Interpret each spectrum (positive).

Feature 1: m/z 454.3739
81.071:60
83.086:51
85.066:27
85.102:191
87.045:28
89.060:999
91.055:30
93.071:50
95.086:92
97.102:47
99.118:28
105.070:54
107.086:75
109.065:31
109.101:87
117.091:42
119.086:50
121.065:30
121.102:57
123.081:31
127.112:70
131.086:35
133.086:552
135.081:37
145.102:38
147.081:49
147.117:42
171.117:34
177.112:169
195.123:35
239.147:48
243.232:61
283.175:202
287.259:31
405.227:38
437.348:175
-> Tentatively CCCCCCCCCCCOCCOCCOCCOCCOCCOCCO or a related isomer (C23H48O7, [M+NH4]+). Class: Organooxygen compounds. It comes off at 10.6 min.
Chance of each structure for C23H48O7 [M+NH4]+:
- CCCCCCCCCCCOCCOCCOCCOCCOCCOCCO, p=0.63
- none of these, p=0.37
Peaks:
- m/z 437.348 C23H49O7+ (loss of NH3)
- m/z 283.175 C12H27O7+ (loss of C11H25N)
- m/z 243.232 C15H31O2+
- m/z 177.112 C8H17O4+
- m/z 147.117 C11H15+
- m/z 147.081 C10H11O+
- m/z 133.086 C6H13O3+
- m/z 127.112 C8H15O+
- m/z 121.102 C9H13+
- m/z 119.086 C9H11+
- m/z 117.091 C6H13O2+
- m/z 109.101 C8H13+
- m/z 107.086 C8H11+
- m/z 105.070 C8H9+
- m/z 97.102 C7H13+
- m/z 95.086 C7H11+
- m/z 93.071 C7H9+
- m/z 89.060 C4H9O2+
- m/z 85.102 C6H13+
- m/z 83.086 C6H11+
- m/z 81.071 C6H9+

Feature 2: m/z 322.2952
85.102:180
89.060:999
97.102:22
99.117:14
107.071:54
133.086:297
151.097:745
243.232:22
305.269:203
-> Tentatively 2-[2-(2-undecoxyethoxy)ethoxy]ethanol, CCCCCCCCCCCOCCOCCOCCO or a related isomer (C17H36O4, [M+NH4]+). Class: Organooxygen compounds. It comes off at 10.6 min.
Chance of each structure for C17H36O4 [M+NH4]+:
- 2-[2-(2-undecoxyethoxy)ethoxy]ethanol, CCCCCCCCCCCOCCOCCOCCO, p=0.69
- 2-[2-[2-(9-methyldecoxy)ethoxy]ethoxy]ethanol, CC(C)CCCCCCCCOCCOCCOCCO, p=0.07
- none of these, p=0.24
Peaks:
- m/z 151.097 C6H15O4+ (loss of C11H25N)
- m/z 107.071 C4H11O3+
- m/z 85.102 C6H13+

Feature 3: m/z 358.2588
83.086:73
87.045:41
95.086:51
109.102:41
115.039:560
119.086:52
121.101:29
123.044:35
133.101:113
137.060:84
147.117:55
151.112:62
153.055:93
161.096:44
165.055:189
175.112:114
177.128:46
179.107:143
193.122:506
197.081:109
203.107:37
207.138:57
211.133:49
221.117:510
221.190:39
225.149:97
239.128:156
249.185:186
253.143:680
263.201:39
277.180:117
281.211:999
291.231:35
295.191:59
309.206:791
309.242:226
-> Ion C19H36NO5+, likely [M+NH4]+ of C19H32O5; structure open. It comes off at 10.6 min.
Peaks:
- m/z 295.191 C17H27O4+ (loss of C2H9NO)
- m/z 281.211 C17H29O3+ (loss of C2H7NO2)
- m/z 277.180 C17H25O3+ (loss of C2H11NO2)
- m/z 249.185 C16H25O2+ (loss of C3H11NO3)
- m/z 225.149 C13H21O3+ (loss of C6H15NO2)
- m/z 193.122 C12H17O2+ (loss of C7H19NO3)
- m/z 179.107 C11H15O2+ (loss of C8H21NO3)
- m/z 177.128 C12H17O+ (loss of C7H19NO4)
- m/z 175.112 C12H15O+ (loss of C7H21NO4)
- m/z 165.055 C9H9O3+ (loss of C10H27NO2)
- m/z 161.096 C11H13O+ (loss of C8H23NO4)
- m/z 153.055 C8H9O3+
- m/z 151.112 C10H15O+
- m/z 147.117 C11H15+
- m/z 137.060 C8H9O2+
- m/z 133.101 C10H13+
- m/z 119.086 C9H11+
- m/z 115.039 C5H7O3+
- m/z 109.102 C8H13+
- m/z 95.086 C7H11+
- m/z 87.045 C4H7O2+
- m/z 83.086 C6H11+

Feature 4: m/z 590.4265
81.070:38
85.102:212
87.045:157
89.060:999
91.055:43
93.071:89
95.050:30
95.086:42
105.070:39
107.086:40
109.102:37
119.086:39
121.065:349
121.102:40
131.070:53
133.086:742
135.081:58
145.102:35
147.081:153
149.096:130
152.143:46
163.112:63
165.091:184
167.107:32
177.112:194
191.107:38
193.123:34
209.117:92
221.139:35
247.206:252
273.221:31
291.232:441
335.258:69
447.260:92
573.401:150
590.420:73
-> Tentatively CCCCCCCCCc1ccc(OCCOCCOCCOCCOCCOCCOCCOCCO)cc1 or a related isomer (C31H56O9, [M+NH4]+). It comes off at 10.6 min.
Chance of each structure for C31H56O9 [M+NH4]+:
- CCCCCCCCCc1ccc(OCCOCCOCCOCCOCCOCCOCCOCCO)cc1, p=0.30
- CCCCCCC(C)(C)c1ccc(OCCOCCOCCOCCOCCOCCOCCOCCO)cc1, p=0.20
- none of these, p=0.50
Peaks:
- m/z 573.401 C31H57O9+ (loss of NH3)
- m/z 447.260 C22H39O9+ (loss of C9H21N)
- m/z 291.232 C19H31O2+
- m/z 247.206 C17H27O+
- m/z 209.117 C12H17O3+
- m/z 165.091 C10H13O2+
- m/z 163.112 C11H15O+
- m/z 152.143 C10H18N+
- m/z 149.096 C10H13O+
- m/z 147.081 C10H11O+
- m/z 135.081 C9H11O+
- m/z 131.070 C6H11O3+
- m/z 121.065 C8H9O+
- m/z 95.086 C7H11+
- m/z 93.071 C7H9+
- m/z 91.055 C7H7+
- m/z 87.045 C4H7O2+
- m/z 85.102 C6H13+

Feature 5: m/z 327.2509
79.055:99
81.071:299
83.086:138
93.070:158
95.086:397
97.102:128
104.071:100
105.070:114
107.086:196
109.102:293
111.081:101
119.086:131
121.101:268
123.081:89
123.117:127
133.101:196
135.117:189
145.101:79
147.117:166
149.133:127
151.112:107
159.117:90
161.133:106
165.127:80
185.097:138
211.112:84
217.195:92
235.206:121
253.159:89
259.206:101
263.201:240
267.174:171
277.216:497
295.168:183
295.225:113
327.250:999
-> Composition C17H36NaO4+; not identified further. Class: Organooxygen compounds. This ion alone may not settle the call. It comes off at 10.7 min.
Peaks:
- m/z 327.250 C17H36NaO4+ (precursor)
- m/z 295.225 C16H32NaO3+ (loss of CH4O)
- m/z 235.206 C16H27O+ (loss of CH9NaO3)
- m/z 217.195 C16H25+ (loss of CH11NaO4)
- m/z 165.127 C11H17O+ (loss of C6H19NaO3)
- m/z 161.133 C12H17+ (loss of C5H19NaO4)
- m/z 151.112 C10H15O+ (loss of C7H21NaO3)
- m/z 149.133 C11H17+ (loss of C6H19NaO4)
- m/z 147.117 C11H15+ (loss of C6H21NaO4)
- m/z 135.117 C10H15+ (loss of C7H21NaO4)
- m/z 133.101 C10H13+ (loss of C7H23NaO4)
- m/z 123.117 C9H15+
- m/z 123.081 C8H11O+
- m/z 121.101 C9H13+
- m/z 119.086 C9H11+
- m/z 111.081 C7H11O+
- m/z 109.102 C8H13+
- m/z 107.086 C8H11+
- m/z 105.070 C8H9+
- m/z 97.102 C7H13+
- m/z 95.086 C7H11+
- m/z 93.070 C7H9+
- m/z 83.086 C6H11+
- m/z 81.071 C6H9+
- m/z 79.055 C6H7+

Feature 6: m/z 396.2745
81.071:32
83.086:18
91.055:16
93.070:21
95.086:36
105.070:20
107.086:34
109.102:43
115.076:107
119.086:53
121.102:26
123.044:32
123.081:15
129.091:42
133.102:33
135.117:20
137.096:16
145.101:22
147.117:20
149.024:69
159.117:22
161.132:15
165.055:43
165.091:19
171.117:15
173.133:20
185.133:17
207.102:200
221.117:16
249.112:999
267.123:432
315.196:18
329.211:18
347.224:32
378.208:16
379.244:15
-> Tentative composition C22H38NO5+. Much of the strong signal is not assigned to this ion. It comes off at 10.7 min.

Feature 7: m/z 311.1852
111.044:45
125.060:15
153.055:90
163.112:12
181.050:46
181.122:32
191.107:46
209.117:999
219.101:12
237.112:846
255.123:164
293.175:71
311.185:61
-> Tentative composition C17H27O5+. It comes off at 10.7 min.
Peaks:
- m/z 311.185 C17H27O5+ (precursor)
- m/z 293.175 C17H25O4+ (loss of H2O)
- m/z 255.123 C13H19O5+ (loss of C4H8)
- m/z 237.112 C13H17O4+ (loss of C4H10O)
- m/z 209.117 C12H17O3+ (loss of C5H10O2)
- m/z 191.107 C12H15O2+ (loss of C5H12O3)
- m/z 181.050 C9H9O4+ (loss of C8H18O)
- m/z 153.055 C8H9O3+ (loss of C9H18O2)
- m/z 111.044 C6H7O2+

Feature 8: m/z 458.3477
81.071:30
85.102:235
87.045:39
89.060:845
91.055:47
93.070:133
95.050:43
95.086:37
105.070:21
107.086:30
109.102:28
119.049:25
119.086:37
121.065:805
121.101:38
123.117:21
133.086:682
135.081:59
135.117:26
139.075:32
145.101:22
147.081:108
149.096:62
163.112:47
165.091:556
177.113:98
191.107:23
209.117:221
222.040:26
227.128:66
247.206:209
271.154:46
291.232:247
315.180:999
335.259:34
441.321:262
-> Tentatively CCCCCCCCCc1ccc(OCCOCCOCCOCCOCCO)cc1 or a related isomer (C25H44O6, [M+NH4]+). Class: Benzene and substituted derivatives. It comes off at 10.7 min.
Chance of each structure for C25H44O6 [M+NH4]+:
- CCCCCCC(C)(C)c1ccc(OCCOCCOCCOCCOCCO)cc1, p=0.28
- CCCCCCCCCc1ccc(OCCOCCOCCOCCOCCO)cc1, p=0.14
- none of these, p=0.58
Peaks:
- m/z 441.321 C25H45O6+ (loss of NH3)
- m/z 315.180 C16H27O6+ (loss of C9H21N)
- m/z 271.154 C14H23O5+ (loss of C11H25NO)
- m/z 247.206 C17H27O+
- m/z 227.128 C12H19O4+
- m/z 209.117 C12H17O3+
- m/z 165.091 C10H13O2+
- m/z 163.112 C11H15O+
- m/z 149.096 C10H13O+
- m/z 147.081 C10H11O+
- m/z 135.081 C9H11O+
- m/z 121.065 C8H9O+
- m/z 95.050 C6H7O+
- m/z 93.070 C7H9+
- m/z 91.055 C7H7+
- m/z 85.102 C6H13+

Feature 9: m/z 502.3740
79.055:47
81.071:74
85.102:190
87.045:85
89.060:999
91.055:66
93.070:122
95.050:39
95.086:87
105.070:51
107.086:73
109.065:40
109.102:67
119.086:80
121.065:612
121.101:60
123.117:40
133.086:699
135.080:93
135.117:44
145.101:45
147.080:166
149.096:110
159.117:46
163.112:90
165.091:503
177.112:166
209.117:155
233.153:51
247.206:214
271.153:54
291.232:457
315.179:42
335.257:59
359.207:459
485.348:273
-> Tentatively CCCCCCCCCc1ccc(OCCOCCOCCOCCOCCOCCO)cc1 or a related isomer (C27H48O7, [M+NH4]+). Class: Benzene and substituted derivatives. It comes off at 10.7 min.
Chance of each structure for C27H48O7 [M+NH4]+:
- CCCCCCC(C)(C)c1ccc(OCCOCCOCCOCCOCCOCCO)cc1, p=0.21
- CCCCCCCCCc1ccc(OCCOCCOCCOCCOCCOCCO)cc1, p=0.14
- none of these, p=0.65
Peaks:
- m/z 485.348 C27H49O7+ (loss of NH3)
- m/z 359.207 C18H31O7+ (loss of C9H21N)
- m/z 247.206 C17H27O+
- m/z 165.091 C10H13O2+
- m/z 163.112 C11H15O+
- m/z 159.117 C12H15+
- m/z 149.096 C10H13O+
- m/z 147.080 C10H11O+
- m/z 145.101 C11H13+
- m/z 135.117 C10H15+
- m/z 135.080 C9H11O+
- m/z 123.117 C9H15+
- m/z 121.101 C9H13+
- m/z 121.065 C8H9O+
- m/z 119.086 C9H11+
- m/z 109.102 C8H13+
- m/z 107.086 C8H11+
- m/z 105.070 C8H9+
- m/z 95.086 C7H11+
- m/z 93.070 C7H9+
- m/z 91.055 C7H7+
- m/z 87.045 C4H7O2+
- m/z 85.102 C6H13+
- m/z 81.071 C6H9+
- m/z 79.055 C6H7+

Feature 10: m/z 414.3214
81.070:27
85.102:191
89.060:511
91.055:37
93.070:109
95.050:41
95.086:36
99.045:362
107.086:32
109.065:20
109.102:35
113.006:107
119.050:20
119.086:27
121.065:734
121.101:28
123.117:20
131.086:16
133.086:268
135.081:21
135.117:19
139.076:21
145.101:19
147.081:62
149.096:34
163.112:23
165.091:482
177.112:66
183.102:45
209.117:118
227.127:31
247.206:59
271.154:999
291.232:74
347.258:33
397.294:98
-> Ion C23H44NO5+, likely [M+NH4]+ of C23H40O5; structure open. It comes off at 10.7 min.
Chance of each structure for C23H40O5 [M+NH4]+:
- CCCCCCC(C)(C)c1ccc(OCCOCCOCCOCCO)cc1, p=0.30
- none of these, p=0.70
Peaks:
- m/z 271.154 C14H23O5+ (loss of C9H21N)
- m/z 209.117 C12H17O3+
- m/z 183.102 C10H15O3+
- m/z 165.091 C10H13O2+
- m/z 147.081 C10H11O+
- m/z 121.065 C8H9O+
- m/z 99.045 C5H7O2+
- m/z 95.050 C6H7O+
- m/z 93.070 C7H9+
- m/z 85.102 C6H13+

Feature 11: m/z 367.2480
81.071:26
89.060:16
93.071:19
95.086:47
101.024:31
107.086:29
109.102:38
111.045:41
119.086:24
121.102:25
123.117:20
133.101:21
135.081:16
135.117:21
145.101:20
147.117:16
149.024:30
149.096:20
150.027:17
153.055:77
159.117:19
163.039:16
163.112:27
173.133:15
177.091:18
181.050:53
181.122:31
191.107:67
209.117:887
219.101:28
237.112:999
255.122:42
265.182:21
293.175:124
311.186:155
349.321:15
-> Ion C21H35O5+, likely [M+H]+ of C21H34O5; structure open. It comes off at 10.7 min.
Peaks:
- m/z 311.186 C17H27O5+ (loss of C4H8)
- m/z 293.175 C17H25O4+ (loss of C4H10O)
- m/z 237.112 C13H17O4+ (loss of C8H18O)
- m/z 209.117 C12H17O3+ (loss of C9H18O2)
- m/z 191.107 C12H15O2+ (loss of C9H20O3)
- m/z 181.050 C9H9O4+ (loss of C12H26O)
- m/z 153.055 C8H9O3+
- m/z 111.045 C6H7O2+
- m/z 95.086 C7H11+

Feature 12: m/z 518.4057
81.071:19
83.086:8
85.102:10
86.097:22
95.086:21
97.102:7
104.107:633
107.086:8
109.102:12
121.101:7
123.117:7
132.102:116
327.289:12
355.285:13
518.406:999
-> Tentatively LDGCC 18:0, CCCCCCCCCCCCCCCCCC(=O)OCC(O)COC(OCC[N+](C)(C)C)C(=O)[O-] or a related isomer (C28H55NO7, [M+H]+). It comes off at 10.7 min.
Chance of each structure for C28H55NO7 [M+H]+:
- LDGCC 18:0, CCCCCCCCCCCCCCCCCC(=O)OCC(O)COC(OCC[N+](C)(C)C)C(=O)[O-], p=0.60
- none of these, p=0.40
Peaks:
- m/z 518.406 C28H56NO7+ (precursor)
- m/z 132.102 C6H14NO2+
- m/z 104.107 C5H14NO+

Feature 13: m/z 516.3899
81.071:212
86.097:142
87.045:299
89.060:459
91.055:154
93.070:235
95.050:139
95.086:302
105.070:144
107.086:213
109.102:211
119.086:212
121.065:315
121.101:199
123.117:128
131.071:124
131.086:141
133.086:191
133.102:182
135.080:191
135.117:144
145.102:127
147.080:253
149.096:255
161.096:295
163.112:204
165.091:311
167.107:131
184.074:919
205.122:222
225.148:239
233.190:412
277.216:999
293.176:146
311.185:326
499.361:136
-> By mass alone: 163.112 C11H15O+, 161.096 C11H13O+, 149.096 C10H13O+, 145.102 C11H13+, 135.117 C10H15+, 133.102 C10H13+, 133.086 C6H13O3+, 131.086 C10H11+, 131.071 C6H11O3+, 123.117 C9H15+, 121.101 C9H13+, 121.065 C8H9O+, 119.086 C9H11+, 109.102 C8H13+, 107.086 C8H11+, 105.070 C8H9+, 95.086 C7H11+, 95.050 C6H7O+, 93.070 C7H9+, 91.055 C7H7+, 89.060 C4H9O2+, 87.045 C4H7O2+, 86.097 C5H12N+, 81.071 C6H9+. Often a marker: 133.086 (polyethylene glycol unit), 91.055 (benzyl or tropylium), 89.060 (polyethylene glycol unit); isomers are possible. Formula: undetermined. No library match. It comes off at 10.7 min.

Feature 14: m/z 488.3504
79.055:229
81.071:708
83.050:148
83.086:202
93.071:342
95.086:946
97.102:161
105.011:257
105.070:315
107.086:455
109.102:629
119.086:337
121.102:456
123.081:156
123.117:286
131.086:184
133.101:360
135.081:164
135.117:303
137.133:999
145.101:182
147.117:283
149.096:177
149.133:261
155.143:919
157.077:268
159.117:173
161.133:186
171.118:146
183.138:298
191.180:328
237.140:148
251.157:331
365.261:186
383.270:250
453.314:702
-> Losses from the precursor: H2O + NH3 to 453.314. By mass alone: 171.118 C13H15+, 161.133 C12H17+, 157.077 C10H9N2+, 155.143 C10H19O+, 149.133 C11H17+, 147.117 C11H15+, 145.101 C11H13+, 137.133 C10H17+, 135.117 C10H15+, 135.081 C9H11O+, 131.086 C10H11+, 123.117 C9H15+, 123.081 C8H11O+, 121.102 C9H13+, 119.086 C9H11+, 109.102 C8H13+, 107.086 C8H11+, 105.070 C8H9+, 97.102 C7H13+, 95.086 C7H11+, 93.071 C7H9+, 83.086 C6H11+, 83.050 C5H7O+, 81.071 C6H9+, 79.055 C6H7+. Tentative formulas, best first: C26H51NO5P+, score 0.29. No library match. It comes off at 10.7 min.

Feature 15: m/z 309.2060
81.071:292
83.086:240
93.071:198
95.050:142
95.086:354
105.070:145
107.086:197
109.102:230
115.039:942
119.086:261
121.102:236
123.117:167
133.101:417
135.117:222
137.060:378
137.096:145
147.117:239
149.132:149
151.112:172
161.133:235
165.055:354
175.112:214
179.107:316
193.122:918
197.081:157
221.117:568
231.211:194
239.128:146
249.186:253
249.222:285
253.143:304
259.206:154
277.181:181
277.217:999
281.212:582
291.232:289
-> Composition C18H29O4+; not identified further. It comes off at 10.8 min.
Peaks:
- m/z 281.212 C17H29O3+ (loss of CO)
- m/z 277.181 C17H25O3+ (loss of CH4O)
- m/z 249.186 C16H25O2+ (loss of C2H4O2)
- m/z 231.211 C17H27+ (loss of CH2O4)
- m/z 221.117 C13H17O3+ (loss of C5H12O)
- m/z 197.081 C10H13O4+ (loss of C8H16)
- m/z 193.122 C12H17O2+ (loss of C6H12O2)
- m/z 179.107 C11H15O2+ (loss of C7H14O2)
- m/z 175.112 C12H15O+ (loss of C6H14O3)
- m/z 165.055 C9H9O3+ (loss of C9H20O)
- m/z 161.133 C12H17+ (loss of C6H12O4)
- m/z 151.112 C10H15O+ (loss of C8H14O3)
- m/z 149.132 C11H17+ (loss of C7H12O4)
- m/z 147.117 C11H15+ (loss of C7H14O4)
- m/z 137.096 C9H13O+ (loss of C9H16O3)
- m/z 137.060 C8H9O2+ (loss of C10H20O2)
- m/z 135.117 C10H15+ (loss of C8H14O4)
- m/z 133.101 C10H13+ (loss of C8H16O4)
- m/z 123.117 C9H15+ (loss of C9H14O4)
- m/z 121.102 C9H13+ (loss of C9H16O4)
- m/z 119.086 C9H11+ (loss of C9H18O4)
- m/z 115.039 C5H7O3+ (loss of C13H22O)
- m/z 109.102 C8H13+
- m/z 107.086 C8H11+
- m/z 105.070 C8H9+
- m/z 95.086 C7H11+
- m/z 95.050 C6H7O+
- m/z 93.071 C7H9+
- m/z 83.086 C6H11+
- m/z 81.071 C6H9+

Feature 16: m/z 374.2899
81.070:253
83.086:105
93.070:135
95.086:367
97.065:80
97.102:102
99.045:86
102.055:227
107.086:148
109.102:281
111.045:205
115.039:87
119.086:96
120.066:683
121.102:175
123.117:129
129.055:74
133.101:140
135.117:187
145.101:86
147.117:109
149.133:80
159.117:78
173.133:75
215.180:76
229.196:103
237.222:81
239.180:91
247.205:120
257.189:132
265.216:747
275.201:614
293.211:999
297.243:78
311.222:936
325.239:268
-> Tentative composition C20H40NO5+. This scan alone may not settle the call. It comes off at 10.8 min.
Peaks:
- m/z 325.239 C19H33O4+ (loss of CH7NO)
- m/z 297.243 C18H33O3+ (loss of C2H7NO2)
- m/z 293.211 C18H29O3+ (loss of C2H11NO2)
- m/z 275.201 C18H27O2+ (loss of C2H13NO3)
- m/z 265.216 C17H29O2+ (loss of C3H11NO3)
- m/z 237.222 C16H29O+ (loss of C4H11NO4)
- m/z 229.196 C17H25+ (loss of C3H15NO5)
- m/z 173.133 C13H17+
- m/z 159.117 C12H15+
- m/z 149.133 C11H17+
- m/z 147.117 C11H15+
- m/z 145.101 C11H13+
- m/z 135.117 C10H15+
- m/z 133.101 C10H13+
- m/z 129.055 C6H9O3+
- m/z 123.117 C9H15+
- m/z 121.102 C9H13+
- m/z 119.086 C9H11+
- m/z 115.039 C5H7O3+
- m/z 111.045 C6H7O2+
- m/z 109.102 C8H13+
- m/z 107.086 C8H11+
- m/z 99.045 C5H7O2+
- m/z 97.102 C7H13+
- m/z 97.065 C6H9O+
- m/z 95.086 C7H11+
- m/z 93.070 C7H9+
- m/z 83.086 C6H11+
- m/z 81.070 C6H9+

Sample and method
Source given for the study: environmental samples
Instrument: Q Exactive
Preparation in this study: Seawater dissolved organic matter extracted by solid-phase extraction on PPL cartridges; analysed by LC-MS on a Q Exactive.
Sample metadata: extract: solid-phase extraction, PPL cartridge; setting: California Current Ecosystem, open ocean; material: seawater dissolved organic matter
Title: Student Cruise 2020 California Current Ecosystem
